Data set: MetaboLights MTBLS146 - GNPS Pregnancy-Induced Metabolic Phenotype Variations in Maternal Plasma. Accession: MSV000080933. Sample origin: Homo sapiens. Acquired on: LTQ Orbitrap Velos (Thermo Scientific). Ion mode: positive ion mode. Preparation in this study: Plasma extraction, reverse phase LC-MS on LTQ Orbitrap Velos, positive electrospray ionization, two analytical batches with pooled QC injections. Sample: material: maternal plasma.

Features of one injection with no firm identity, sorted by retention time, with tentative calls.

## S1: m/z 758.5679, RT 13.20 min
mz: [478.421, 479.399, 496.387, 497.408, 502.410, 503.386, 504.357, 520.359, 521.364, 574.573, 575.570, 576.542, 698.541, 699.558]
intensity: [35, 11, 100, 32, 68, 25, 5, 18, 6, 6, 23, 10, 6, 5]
Ion formula probably C42H81NO8P+. This scan alone may not settle the call.

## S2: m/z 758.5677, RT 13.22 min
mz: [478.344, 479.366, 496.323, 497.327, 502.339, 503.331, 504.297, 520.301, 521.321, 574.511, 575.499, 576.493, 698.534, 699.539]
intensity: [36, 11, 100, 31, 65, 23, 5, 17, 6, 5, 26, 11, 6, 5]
Ion formula probably C42H81NO8P+. This scan alone may not settle the call.

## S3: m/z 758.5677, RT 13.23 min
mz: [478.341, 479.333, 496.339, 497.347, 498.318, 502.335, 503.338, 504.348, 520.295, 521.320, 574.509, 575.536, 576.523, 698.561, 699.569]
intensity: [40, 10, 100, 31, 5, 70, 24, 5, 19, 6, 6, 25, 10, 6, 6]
Ion formula probably C42H81NO8P+. This scan alone may not settle the call.

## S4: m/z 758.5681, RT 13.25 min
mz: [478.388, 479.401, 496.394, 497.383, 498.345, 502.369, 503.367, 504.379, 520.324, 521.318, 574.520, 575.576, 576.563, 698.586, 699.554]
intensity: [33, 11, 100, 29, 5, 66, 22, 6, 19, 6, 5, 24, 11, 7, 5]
Ion formula probably C42H81NO8P+.
Assigned peaks: 478.388: C29H52NO4+; 496.394: C29H55NO3P+; 504.379: C27H55NO5P+; 574.520: C37H68NO3+ (C5H13O5P lost); 575.576: C39H75O2+ (C3H6NO6P lost)

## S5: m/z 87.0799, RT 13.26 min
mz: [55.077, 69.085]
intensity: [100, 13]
Ion formula C5H11O+; adduct and structure open. This scan alone may not settle the call. Some main peaks are unassigned, so the spectrum may be mixed.

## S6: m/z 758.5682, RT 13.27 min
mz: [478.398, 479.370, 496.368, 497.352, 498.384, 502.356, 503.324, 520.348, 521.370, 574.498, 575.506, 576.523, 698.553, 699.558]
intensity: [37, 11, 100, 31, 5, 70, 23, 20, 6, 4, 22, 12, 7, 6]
Tentatively the lipid PC 34:2 (C42H80NO8P, [M+H]+). This scan alone may not settle the call.
Assigned peaks: 478.398: C26H57NO4P+; 479.370: C29H51O5+; 575.506: C37H67O4+ (C5H14NO4P lost)

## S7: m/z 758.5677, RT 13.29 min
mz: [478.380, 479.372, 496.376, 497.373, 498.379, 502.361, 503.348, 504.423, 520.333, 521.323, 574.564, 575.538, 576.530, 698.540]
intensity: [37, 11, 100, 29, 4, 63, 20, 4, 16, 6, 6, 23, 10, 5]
Tentatively the lipid PC 34:2 (C42H80NO8P, [M+H]+).
Assigned peaks: 479.372: C29H51O5+; 496.376: C25H55NO6P+; 497.373: C29H54O4P+; 502.361: C27H53NO5P+; 503.348: C27H52O6P+; 521.323: C26H50O8P+; 575.538: C38H71O3+ (C4H10NO5P lost)

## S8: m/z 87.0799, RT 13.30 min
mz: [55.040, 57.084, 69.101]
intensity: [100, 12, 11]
Ion formula C5H11O+; adduct and structure open. This scan alone may not settle the call. Some main peaks are unassigned, so the spectrum may be mixed.

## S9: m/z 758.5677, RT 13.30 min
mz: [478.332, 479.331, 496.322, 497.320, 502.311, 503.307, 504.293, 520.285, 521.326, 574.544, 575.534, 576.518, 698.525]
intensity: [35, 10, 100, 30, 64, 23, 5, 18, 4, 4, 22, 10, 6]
Ion formula probably C42H81NO8P+. This scan alone may not settle the call.

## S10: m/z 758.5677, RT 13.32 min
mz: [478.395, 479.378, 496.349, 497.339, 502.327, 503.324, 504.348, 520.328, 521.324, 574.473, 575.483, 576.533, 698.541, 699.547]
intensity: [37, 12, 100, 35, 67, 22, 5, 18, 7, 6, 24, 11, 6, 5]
Ion formula probably C42H81NO8P+. This scan alone may not settle the call.
Assigned peaks: 479.378: C29H51O5+; 497.339: C28H50O5P+; 502.327: C26H49NO6P+; 504.348: C26H51NO6P+; 521.324: C26H50O8P+; 576.533: C37H70NO3+ (C5H11O5P lost)

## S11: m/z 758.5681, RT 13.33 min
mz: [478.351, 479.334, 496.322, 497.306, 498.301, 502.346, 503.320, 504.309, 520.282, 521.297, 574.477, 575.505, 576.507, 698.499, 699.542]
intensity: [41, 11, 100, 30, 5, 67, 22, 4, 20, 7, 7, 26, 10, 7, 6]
Ion formula probably C42H81NO8P+. This spectrum alone may not be enough to confirm it.

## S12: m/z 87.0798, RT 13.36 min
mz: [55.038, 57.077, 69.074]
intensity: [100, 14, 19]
Ion formula C5H11O+; adduct and structure open. This scan alone may not settle the call. Some main peaks are unassigned, so the spectrum may be mixed.

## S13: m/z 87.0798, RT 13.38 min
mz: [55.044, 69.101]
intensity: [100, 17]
Ion formula probably C5H11O+. This scan alone may not settle the call. Some main peaks are unassigned, so the spectrum may be mixed.

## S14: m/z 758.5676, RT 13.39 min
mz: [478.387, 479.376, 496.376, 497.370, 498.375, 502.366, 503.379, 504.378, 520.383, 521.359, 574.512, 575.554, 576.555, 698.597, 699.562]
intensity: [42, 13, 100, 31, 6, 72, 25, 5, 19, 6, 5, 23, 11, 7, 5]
Tentatively the lipid PC 34:2 (C42H80NO8P, [M+H]+). This scan alone may not settle the call.
Assigned peaks: 478.387: C29H52NO4+; 479.376: C29H51O5+; 496.376: C25H55NO6P+; 502.366: C27H53NO5P+; 504.378: C27H55NO5P+; 521.359: C27H54O7P+; 575.554: C35H76O3P+ (C7H5NO5 lost)

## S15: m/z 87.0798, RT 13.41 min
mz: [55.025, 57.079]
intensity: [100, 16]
Ion formula probably C5H11O+. This scan alone may not settle the call. Some main peaks are unassigned, so the spectrum may be mixed.

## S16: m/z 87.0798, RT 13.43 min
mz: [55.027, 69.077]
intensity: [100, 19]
Ion formula probably C5H11O+. This scan alone may not settle the call. Some main peaks are unassigned, so the spectrum may be mixed.
